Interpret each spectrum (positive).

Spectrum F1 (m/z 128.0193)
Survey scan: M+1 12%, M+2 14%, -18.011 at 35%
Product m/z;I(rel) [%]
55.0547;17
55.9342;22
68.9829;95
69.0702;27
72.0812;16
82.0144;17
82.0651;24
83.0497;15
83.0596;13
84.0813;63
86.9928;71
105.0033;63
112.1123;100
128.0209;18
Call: Likely magnesium adduct ion: MgC3H6NO3+. (p = 0.62). Eluted at 0.7 min. CE 40.

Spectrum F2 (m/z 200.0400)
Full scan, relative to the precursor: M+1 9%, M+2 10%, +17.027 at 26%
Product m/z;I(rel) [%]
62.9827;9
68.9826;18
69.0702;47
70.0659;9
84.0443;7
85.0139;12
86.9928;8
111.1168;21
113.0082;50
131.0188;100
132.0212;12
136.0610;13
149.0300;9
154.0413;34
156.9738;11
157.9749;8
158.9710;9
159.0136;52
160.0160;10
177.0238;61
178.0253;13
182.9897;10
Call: Unassigned. Eluted at 0.7 min. CE 40.

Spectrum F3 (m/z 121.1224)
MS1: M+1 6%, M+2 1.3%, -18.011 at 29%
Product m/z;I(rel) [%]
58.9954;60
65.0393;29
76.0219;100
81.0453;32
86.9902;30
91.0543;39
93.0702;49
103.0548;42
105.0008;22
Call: Unknown. Eluted at 0.7 min. CE 40.

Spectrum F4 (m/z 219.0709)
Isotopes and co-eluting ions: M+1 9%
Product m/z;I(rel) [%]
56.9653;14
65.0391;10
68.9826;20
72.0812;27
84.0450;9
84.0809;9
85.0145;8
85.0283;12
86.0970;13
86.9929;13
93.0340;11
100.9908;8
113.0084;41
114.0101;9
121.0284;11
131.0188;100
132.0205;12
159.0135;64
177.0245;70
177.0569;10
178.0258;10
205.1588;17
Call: Mass differences fit C3H6 to 177.0245. Small ions: 65.0391 C5H5+. Eluted at 0.7 min. CE 40.

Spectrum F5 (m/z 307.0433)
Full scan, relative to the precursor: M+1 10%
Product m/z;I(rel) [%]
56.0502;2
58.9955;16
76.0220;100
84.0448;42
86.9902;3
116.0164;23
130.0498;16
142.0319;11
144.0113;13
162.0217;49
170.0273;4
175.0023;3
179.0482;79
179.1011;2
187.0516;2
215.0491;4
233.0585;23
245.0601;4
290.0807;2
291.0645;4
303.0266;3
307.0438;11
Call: Composition C10H12KN4O5+; not identified further. This ion alone may not settle the call. Much of the strong signal is not assigned to this ion. Eluted at 0.7 min. CE 40.

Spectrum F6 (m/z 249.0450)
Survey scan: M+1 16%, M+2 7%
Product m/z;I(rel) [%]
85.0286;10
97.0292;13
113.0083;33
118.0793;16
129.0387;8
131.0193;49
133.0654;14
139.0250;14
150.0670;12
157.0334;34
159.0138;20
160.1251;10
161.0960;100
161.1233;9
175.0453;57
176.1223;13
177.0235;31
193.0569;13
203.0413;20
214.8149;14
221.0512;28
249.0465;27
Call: Mass differences fit CO to 221.0512, CH2O2 to 203.0413, C2H2O3 to 175.0453. Eluted at 0.7 min. CE 40.

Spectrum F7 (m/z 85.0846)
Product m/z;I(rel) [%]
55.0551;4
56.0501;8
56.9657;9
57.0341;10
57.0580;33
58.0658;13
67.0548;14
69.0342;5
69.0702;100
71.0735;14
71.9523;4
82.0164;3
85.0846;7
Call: Unassigned. Eluted at 0.7 min. CE 40.

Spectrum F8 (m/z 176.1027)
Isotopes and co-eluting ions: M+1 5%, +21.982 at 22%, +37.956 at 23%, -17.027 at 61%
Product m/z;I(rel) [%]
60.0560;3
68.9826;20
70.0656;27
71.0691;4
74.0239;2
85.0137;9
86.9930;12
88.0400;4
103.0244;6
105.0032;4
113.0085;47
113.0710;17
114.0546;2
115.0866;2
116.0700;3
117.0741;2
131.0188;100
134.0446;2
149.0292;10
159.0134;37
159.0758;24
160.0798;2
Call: Best structure, with high confidence: Citrulline, NC(=O)NCCCC(N)C(=O)O (C6H13N3O3, [M+H]+). Much of the strong signal is not assigned to this ion. Eluted at 0.7 min. CE 40.

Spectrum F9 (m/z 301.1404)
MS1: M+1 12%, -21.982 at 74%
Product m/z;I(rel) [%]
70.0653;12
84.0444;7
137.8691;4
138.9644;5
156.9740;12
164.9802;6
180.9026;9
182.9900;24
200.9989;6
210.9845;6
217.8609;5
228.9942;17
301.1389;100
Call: Small ions: 84.0444 C4H6NO+, 70.0653 C4H8N+. Eluted at 0.7 min. CE 40.

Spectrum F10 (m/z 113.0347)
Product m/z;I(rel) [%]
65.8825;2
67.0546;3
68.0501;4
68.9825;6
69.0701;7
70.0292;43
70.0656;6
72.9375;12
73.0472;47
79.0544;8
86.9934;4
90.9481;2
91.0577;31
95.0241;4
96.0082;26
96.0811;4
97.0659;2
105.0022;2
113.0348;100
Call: Composition C4H5N2O2+; not identified further. The spectrum may be mixed. Eluted at 0.7 min. CE 40.

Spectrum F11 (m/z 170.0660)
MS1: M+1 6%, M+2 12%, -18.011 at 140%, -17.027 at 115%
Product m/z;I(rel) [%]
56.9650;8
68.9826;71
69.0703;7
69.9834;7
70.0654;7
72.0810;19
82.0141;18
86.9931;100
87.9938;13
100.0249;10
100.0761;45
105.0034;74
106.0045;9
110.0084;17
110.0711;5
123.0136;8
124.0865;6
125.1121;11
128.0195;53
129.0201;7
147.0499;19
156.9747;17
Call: Likely magnesium adduct ion: MgC6H12NO3+. (p = 0.84). Eluted at 0.7 min. CE 40.

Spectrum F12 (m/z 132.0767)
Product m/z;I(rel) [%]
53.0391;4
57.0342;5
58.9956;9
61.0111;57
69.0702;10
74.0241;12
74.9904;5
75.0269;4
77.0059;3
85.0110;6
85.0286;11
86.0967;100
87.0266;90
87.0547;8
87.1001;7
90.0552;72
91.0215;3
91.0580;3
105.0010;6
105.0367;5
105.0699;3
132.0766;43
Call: Composition C4H10N3O2+; not identified further. Much of the strong signal is not assigned to this ion. The spectrum may be mixed. Eluted at 0.7 min. CE 40.

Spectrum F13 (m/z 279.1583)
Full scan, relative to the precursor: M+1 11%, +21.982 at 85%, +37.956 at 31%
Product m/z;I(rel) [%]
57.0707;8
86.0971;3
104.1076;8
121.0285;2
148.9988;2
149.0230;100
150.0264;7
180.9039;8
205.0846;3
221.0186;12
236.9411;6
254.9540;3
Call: [M+H]+ of C16H22O4; a weak lead is Dibutyl phthalate, CCCCOC(=O)c1ccccc1C(=O)OCCCC or something close to it. The call may need more than this one scan. (p = 0.53). Eluted at 0.7 min. CE 40.
Ranked candidates for C16H22O4 [M+H]+: Dibutyl phthalate, CCCCOC(=O)c1ccccc1C(=O)OCCCC 53% | Diisobutyl phthalate, CC(C)COC(=O)c1ccccc1C(=O)OCC(C)C 5% | not listed 42%
Fragment ions: m/z 57.0707 C4H9+ | m/z 149.0230 C8H5O3+

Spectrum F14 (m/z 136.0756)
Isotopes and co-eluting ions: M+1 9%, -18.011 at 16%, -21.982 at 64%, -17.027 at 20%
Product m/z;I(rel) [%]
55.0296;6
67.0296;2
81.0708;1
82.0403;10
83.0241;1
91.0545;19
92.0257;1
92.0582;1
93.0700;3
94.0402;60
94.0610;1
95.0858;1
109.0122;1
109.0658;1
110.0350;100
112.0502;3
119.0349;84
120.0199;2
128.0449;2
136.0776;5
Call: Composition C8H10NO+; not identified further. This scan alone may not settle the call. Much of the strong signal is not assigned to this ion. Eluted at 0.7 min. CE 40.

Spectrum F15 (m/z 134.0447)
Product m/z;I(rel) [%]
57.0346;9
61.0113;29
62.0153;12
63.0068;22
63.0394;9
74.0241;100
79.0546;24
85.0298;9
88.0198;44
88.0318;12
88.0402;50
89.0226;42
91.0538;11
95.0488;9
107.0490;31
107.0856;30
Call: Likely Aspartic acid, NC(CC(=O)O)C(=O)O (C4H7NO4, [M+H]+). Likely class: Carboxylic acids and derivatives. This scan alone may not settle the call. (p = 0.80). Eluted at 0.7 min. CE 40.
Ranked candidates for C4H7NO4 [M+H]+: Aspartic acid, NC(CC(=O)O)C(=O)O 80% | not listed 20%
Fragment ions: m/z 63.0068 CH3O3+ (loss of C3H5NO) | m/z 74.0241 C2H4NO2+ (loss of C2H4O2) | m/z 88.0402 C3H6NO2+ (loss of CH2O2) | m/z 89.0226 C3H5O3+ (loss of CH3NO)

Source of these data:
Source: Homo sapiens
Mass spectrometer: Thermo Orbitrap Exploris 120
Method: positive ion mode, C18
Material: whole blood
Run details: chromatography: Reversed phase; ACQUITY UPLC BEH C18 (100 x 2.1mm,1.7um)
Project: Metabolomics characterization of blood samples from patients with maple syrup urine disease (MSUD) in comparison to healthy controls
